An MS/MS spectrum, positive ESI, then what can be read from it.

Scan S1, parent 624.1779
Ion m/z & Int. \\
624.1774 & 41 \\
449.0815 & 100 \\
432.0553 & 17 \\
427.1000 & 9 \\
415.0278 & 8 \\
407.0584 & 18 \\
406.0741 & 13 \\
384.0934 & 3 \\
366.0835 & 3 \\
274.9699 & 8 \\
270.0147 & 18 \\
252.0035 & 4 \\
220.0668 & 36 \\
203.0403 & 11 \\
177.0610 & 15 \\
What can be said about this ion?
Candidate ion formulas, none certain: C32H29F3N3O5S+, score 0.45. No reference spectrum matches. Collision energy 30.
